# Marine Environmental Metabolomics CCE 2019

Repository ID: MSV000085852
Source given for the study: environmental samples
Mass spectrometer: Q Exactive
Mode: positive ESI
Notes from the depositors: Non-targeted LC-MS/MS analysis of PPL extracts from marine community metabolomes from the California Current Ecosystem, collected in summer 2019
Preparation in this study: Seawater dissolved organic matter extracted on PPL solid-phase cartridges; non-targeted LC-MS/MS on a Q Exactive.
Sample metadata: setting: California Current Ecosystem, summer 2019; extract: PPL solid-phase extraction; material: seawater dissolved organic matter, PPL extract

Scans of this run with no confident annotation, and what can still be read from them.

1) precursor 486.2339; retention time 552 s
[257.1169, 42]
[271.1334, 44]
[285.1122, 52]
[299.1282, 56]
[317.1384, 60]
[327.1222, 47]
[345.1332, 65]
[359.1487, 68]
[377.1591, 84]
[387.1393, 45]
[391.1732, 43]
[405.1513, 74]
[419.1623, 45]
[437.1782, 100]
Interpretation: Ion C23H36NO10+, likely [M+NH4]+ of C23H32O10; structure open.

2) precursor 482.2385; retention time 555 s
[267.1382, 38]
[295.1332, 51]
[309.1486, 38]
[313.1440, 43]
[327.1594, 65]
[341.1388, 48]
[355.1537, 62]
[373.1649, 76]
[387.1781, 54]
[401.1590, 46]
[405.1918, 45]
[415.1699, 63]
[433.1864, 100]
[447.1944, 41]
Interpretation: Ion C24H36NO9+, likely [M+NH4]+ of C24H32O9; structure open.

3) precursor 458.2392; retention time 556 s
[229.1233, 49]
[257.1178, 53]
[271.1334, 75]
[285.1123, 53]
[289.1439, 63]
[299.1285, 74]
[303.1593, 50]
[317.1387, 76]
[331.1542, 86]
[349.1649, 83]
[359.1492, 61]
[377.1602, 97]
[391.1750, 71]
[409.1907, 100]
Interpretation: Ion C22H36NO9+, likely [M+NH4]+ of C22H32O9; structure open.

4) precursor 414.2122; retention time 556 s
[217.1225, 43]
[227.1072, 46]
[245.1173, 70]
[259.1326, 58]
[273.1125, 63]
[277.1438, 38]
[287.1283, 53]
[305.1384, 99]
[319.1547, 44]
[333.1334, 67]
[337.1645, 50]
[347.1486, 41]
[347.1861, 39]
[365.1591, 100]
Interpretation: Ion C20H32NO8+, likely [M+NH4]+ of C20H28O8; structure open.
Peak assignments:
217.1225: C14H17O2+
227.1072: C15H15O2+
277.1438: C16H21O4+
287.1283: C17H19O4+
305.1384: C17H21O5+
319.1547: C18H23O5+
333.1334: C18H21O6+
337.1645: C18H25O6+

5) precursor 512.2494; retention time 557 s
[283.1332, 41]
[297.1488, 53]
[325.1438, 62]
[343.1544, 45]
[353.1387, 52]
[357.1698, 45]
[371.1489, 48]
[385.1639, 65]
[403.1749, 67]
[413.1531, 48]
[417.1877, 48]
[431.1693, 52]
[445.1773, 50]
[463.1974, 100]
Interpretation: Ion C25H38NO10+, likely [M+NH4]+ of C25H34O10; structure open.

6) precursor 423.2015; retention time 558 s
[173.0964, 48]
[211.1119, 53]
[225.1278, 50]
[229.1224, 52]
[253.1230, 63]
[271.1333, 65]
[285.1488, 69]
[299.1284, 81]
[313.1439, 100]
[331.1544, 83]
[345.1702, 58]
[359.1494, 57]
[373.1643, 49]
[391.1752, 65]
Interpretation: Ion C22H31O8+, likely [M+H]+ of C22H30O8; structure open.
Peak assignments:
173.0964: C12H13O+
211.1119: C15H15O+
225.1278: C16H17O+
229.1224: C15H17O2+
271.1333: C17H19O3+
285.1488: C18H21O3+
313.1439: C19H21O4+
331.1544: C19H23O5+
345.1702: C20H25O5+
359.1494: C20H23O6+
391.1752: C21H27O7+

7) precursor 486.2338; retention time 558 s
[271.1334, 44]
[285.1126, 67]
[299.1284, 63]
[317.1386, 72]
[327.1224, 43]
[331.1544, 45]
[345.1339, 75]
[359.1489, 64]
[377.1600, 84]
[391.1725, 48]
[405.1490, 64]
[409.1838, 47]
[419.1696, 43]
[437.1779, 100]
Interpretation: The ion is C23H36NO10+.

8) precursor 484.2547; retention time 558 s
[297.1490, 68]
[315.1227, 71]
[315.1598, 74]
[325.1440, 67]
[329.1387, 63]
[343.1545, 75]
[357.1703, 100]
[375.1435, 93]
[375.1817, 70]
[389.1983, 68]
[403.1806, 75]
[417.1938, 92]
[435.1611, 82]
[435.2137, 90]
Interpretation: The ion is C24H38NO9+. Much of the strong signal is not assigned to this ion.

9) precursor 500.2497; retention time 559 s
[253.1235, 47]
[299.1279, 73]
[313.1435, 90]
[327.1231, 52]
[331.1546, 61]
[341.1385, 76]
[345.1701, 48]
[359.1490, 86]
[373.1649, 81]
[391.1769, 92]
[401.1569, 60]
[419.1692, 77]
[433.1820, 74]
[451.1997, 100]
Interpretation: Best ion formula, uncertain: C24H38NO10+.

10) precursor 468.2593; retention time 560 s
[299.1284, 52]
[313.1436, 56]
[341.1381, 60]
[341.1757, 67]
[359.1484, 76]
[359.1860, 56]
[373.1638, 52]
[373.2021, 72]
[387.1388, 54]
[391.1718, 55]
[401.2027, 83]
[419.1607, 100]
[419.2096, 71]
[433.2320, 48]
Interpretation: Ion C24H38NO8+, likely [M+NH4]+ of C24H34O8; structure open. Much of the strong signal is not assigned to this ion.

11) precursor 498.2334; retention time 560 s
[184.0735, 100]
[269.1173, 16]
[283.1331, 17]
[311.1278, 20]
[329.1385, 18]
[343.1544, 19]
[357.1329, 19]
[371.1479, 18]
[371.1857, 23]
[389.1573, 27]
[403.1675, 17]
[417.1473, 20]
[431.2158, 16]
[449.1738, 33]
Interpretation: No formula scored well. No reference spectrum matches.

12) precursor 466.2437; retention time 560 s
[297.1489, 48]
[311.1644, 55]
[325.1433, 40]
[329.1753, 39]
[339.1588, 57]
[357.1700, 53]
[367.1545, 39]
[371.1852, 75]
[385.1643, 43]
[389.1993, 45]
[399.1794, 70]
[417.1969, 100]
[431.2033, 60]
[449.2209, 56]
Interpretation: The ion is C24H36NO8+. This scan alone may not settle the call.

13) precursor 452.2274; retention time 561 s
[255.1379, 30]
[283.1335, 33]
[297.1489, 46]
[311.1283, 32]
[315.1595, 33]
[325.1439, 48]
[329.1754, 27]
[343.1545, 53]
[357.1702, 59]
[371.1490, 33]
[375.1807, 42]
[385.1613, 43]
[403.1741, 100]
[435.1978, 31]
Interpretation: Ion C23H34NO8+, likely [M+NH4]+ of C23H30O8; structure open.
Peak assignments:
255.1379: C17H19O2+
315.1595: C19H23O4+
325.1439: C20H21O4+
329.1754: C20H25O4+
343.1545: C20H23O5+
357.1702: C21H25O5+
371.1490: C21H23O6+
375.1807: C21H27O6+

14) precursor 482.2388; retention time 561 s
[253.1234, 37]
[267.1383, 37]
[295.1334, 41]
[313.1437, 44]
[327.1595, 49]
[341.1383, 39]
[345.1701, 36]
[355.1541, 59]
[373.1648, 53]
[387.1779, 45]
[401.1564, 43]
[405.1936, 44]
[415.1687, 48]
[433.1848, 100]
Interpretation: The ion is C24H36NO9+.

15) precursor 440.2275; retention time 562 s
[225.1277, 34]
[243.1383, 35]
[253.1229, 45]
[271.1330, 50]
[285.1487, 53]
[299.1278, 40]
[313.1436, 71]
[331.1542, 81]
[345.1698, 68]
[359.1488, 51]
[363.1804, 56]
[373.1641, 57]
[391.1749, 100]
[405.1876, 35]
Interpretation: Ion C22H34NO8+, likely [M+NH4]+ of C22H30O8; structure open.
Peak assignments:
225.1277: C16H17O+
243.1383: C16H19O2+
313.1436: C19H21O4+
331.1542: C19H23O5+
345.1698: C20H25O5+
363.1804: C20H27O6+

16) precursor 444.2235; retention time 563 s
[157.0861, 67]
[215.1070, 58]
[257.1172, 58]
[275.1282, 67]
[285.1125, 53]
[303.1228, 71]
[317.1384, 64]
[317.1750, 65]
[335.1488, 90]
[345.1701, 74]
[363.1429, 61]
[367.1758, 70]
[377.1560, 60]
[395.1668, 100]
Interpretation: Ion C21H34NO9+, likely [M+NH4]+ of C21H30O9; structure open.

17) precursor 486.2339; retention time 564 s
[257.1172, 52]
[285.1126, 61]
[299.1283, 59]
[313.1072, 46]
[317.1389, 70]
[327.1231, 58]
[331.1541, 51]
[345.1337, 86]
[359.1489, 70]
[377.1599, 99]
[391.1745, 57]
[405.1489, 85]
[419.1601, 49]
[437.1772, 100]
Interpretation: Ion C23H36NO10+, likely [M+NH4]+ of C23H32O10; structure open.

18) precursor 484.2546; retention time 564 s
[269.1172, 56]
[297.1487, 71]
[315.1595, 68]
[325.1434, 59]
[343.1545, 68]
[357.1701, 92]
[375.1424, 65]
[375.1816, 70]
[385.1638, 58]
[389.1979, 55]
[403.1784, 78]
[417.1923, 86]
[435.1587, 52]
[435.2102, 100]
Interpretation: The ion is C24H38NO9+. This ion alone may not settle the call.

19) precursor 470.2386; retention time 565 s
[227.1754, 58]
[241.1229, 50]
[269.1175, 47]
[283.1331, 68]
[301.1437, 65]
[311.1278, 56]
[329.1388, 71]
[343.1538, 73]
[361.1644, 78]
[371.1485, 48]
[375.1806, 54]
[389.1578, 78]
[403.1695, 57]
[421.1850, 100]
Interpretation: The ion is C23H36NO9+.

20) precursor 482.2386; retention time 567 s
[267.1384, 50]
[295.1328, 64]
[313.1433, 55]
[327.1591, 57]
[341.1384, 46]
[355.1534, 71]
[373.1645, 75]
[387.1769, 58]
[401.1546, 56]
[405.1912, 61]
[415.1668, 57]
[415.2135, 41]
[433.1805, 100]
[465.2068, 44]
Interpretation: The ion is C24H36NO9+.
Peak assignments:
373.1645: C21H25O6+
405.1912: C22H29O7+

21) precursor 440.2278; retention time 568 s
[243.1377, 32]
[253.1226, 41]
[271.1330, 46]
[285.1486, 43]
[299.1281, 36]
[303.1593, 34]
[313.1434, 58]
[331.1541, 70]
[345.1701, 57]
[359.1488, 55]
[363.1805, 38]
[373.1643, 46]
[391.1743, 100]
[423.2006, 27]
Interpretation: Ion C22H34NO8+, likely [M+NH4]+ of C22H30O8; structure open.
Peak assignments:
303.1593: C18H23O4+
313.1434: C19H21O4+
331.1541: C19H23O5+
345.1701: C20H25O5+
359.1488: C20H23O6+
363.1805: C20H27O6+

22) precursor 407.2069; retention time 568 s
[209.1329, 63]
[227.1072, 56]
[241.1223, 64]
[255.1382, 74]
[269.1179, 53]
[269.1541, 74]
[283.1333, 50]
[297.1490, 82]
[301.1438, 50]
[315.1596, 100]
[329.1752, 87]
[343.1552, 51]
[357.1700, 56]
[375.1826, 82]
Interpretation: Ion C22H31O7+, likely [M+H]+ of C22H30O7; structure open.
Peak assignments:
209.1329: C16H17+
227.1072: C15H15O2+
241.1223: C16H17O2+
255.1382: C17H19O2+
269.1541: C18H21O2+
297.1490: C19H21O3+
301.1438: C18H21O4+
315.1596: C19H23O4+
329.1752: C20H25O4+
343.1552: C20H23O5+
357.1700: C21H25O5+
375.1826: C21H27O6+

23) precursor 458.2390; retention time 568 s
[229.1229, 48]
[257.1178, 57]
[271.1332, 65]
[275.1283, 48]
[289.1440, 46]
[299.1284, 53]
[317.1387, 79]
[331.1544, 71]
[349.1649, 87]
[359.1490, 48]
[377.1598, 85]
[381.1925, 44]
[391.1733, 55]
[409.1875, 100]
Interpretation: Ion C22H36NO9+, likely [M+NH4]+ of C22H32O9; structure open.
Peak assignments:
229.1229: C15H17O2+
331.1544: C19H23O5+
349.1649: C19H25O6+
359.1490: C20H23O6+
377.1598: C20H25O7+
381.1925: C20H29O7+
409.1875: C21H29O8+

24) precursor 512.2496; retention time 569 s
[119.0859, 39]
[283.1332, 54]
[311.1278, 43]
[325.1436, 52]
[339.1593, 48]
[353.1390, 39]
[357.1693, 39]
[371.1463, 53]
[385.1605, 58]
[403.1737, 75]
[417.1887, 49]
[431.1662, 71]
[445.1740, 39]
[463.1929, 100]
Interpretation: The ion is C25H38NO10+. This scan alone may not settle the call.

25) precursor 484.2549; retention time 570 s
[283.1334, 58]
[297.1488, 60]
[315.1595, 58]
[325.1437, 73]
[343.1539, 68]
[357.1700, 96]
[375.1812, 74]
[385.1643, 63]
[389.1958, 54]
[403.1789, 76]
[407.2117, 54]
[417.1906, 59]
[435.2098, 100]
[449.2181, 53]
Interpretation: The ion is C24H38NO9+.

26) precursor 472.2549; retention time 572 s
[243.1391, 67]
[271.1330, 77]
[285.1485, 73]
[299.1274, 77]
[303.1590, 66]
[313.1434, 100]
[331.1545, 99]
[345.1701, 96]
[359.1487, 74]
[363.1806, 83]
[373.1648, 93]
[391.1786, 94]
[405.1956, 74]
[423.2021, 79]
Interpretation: The ion is C23H38NO9+.

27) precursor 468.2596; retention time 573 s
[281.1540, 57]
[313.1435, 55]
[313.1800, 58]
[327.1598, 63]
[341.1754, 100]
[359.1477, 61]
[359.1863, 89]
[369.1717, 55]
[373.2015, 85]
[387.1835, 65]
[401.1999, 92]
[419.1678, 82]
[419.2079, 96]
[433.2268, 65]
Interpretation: Ion C24H38NO8+, likely [M+NH4]+ of C24H34O8; structure open.

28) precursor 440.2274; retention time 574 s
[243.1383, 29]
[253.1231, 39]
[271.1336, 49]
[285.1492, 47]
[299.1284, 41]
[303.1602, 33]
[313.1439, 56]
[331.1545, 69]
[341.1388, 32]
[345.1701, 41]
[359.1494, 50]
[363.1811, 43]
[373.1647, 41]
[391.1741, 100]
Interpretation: Ion C22H34NO8+, likely [M+NH4]+ of C22H30O8; structure open.
Peak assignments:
243.1383: C16H19O2+
303.1602: C18H23O4+
313.1439: C19H21O4+
331.1545: C19H23O5+
341.1388: C20H21O5+
345.1701: C20H25O5+
359.1494: C20H23O6+
363.1811: C20H27O6+
373.1647: C21H25O6+

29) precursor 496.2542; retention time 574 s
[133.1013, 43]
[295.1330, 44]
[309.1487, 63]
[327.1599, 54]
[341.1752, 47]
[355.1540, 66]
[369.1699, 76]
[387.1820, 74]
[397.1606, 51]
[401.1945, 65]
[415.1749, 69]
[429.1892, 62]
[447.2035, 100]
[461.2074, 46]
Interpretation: Ion C25H38NO9+, likely [M+NH4]+ of C25H34O9; structure open.
